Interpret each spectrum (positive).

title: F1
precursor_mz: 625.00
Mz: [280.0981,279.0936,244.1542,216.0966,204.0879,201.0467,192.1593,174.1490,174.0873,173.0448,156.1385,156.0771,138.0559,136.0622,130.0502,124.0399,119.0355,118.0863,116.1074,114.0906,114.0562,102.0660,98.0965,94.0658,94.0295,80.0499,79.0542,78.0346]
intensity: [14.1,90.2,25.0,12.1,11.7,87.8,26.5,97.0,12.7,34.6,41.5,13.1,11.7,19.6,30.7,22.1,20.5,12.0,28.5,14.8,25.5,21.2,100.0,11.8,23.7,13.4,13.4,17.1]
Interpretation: Likely inorganic or metal-containing ion. A better scan would help confirm this. Eluted at 0.7 min.

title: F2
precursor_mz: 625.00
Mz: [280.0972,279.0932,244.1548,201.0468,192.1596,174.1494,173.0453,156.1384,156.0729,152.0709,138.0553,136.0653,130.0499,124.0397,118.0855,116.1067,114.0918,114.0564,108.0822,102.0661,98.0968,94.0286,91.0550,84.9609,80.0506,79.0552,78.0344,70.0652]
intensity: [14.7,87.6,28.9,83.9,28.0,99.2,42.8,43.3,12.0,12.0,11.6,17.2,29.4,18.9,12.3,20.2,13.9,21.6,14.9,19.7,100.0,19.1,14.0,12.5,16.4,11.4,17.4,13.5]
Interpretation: Likely inorganic or metal-containing ion. A better scan would help confirm this. Eluted at 0.7 min.

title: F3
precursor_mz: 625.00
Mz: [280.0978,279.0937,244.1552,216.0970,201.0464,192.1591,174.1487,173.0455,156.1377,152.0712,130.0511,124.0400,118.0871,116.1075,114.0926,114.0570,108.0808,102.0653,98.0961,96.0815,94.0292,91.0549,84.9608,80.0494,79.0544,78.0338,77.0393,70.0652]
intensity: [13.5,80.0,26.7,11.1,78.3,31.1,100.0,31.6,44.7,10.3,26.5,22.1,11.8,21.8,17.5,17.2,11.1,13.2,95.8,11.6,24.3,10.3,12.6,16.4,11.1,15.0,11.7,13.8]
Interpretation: Likely inorganic or metal-containing ion. A better scan would help confirm this. Eluted at 0.7 min.

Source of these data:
Source given for the study: cover crops
Setting: hydroponic
Material: root exudate
Method: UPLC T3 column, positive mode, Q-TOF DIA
Project: CoverCrop RootExudates LCMS/MS DIA
Tags: cover crops, root exudates
